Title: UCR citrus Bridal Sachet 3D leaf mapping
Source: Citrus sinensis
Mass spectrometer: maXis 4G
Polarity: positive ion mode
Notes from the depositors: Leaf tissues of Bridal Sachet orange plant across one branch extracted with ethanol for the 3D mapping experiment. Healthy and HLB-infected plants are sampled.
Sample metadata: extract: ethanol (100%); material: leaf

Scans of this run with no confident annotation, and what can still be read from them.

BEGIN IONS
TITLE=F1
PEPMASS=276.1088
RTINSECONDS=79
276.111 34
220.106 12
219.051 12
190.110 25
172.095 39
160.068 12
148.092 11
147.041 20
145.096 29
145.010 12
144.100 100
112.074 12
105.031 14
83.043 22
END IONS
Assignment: Ion formula probably C11H18NO7+. This scan alone may not settle the call.

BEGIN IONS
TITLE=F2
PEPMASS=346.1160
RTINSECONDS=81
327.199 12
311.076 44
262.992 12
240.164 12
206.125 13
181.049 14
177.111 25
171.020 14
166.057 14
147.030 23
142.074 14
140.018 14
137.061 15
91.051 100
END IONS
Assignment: Mass differences fit H2O + NH3 to 311.076. No confident formula. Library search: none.

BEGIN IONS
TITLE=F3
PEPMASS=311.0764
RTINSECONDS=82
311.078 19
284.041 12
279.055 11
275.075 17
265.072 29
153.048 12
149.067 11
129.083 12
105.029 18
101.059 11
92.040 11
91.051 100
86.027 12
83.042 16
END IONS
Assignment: Ion formula probably C14H15O8+. This scan alone may not settle the call. Much of the strong signal is not assigned to this ion.

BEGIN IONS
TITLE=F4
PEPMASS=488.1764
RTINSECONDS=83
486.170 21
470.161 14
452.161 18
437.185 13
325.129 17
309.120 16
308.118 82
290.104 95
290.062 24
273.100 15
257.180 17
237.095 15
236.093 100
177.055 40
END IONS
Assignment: Ion formula probably C21H30NO12+.
Peak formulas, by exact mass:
- 177.055: C10H9O3+
- 236.093: C12H14NO4+
- 290.104: C8H20NO10+
- 470.161: C21H28NO11+ (H2O lost)

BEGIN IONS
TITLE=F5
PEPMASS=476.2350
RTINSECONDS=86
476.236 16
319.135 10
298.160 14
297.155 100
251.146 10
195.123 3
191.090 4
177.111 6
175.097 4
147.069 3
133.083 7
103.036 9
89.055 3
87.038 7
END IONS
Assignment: Ion formula probably C18H38NO13+.
Peak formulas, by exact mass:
- 175.097: C8H15O4+
- 177.111: C8H17O4+
- 251.146: C11H23O6+
- 297.155: C12H25O8+
- 476.236: C18H38NO13+ precursor
Candidates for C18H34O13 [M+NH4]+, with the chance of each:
- 12% O=C(O)COCCOCCOCCOCCOCCOC1OC(CO)C(O)C(O)C1O (in silico)
- 88% none of these

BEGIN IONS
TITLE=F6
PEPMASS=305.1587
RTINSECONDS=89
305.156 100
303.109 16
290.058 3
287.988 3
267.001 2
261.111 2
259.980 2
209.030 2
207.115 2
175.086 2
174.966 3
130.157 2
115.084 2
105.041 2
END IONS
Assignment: Ion formula probably C12H26NaO7+. Another ion of the same compound would help confirm this.

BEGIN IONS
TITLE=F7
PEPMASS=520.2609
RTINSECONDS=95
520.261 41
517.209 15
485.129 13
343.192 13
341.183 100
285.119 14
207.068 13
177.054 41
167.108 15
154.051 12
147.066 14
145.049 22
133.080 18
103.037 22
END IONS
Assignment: Ion formula probably C20H42NO14+. This scan alone may not settle the call.
Peak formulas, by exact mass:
- 145.049: C6H9O4+
- 147.066: C6H11O4+
- 177.054: C10H9O3+
- 285.119: C10H21O9+
- 343.192: C14H31O9+
- 520.261: C20H42NO14+ precursor

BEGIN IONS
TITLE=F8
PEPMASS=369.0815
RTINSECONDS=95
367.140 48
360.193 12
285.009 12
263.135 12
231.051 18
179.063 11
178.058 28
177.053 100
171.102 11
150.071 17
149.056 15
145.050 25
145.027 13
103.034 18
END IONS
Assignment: Ion formula probably C16H17O10+. This scan alone may not settle the call. Much of the strong signal is not assigned to this ion.
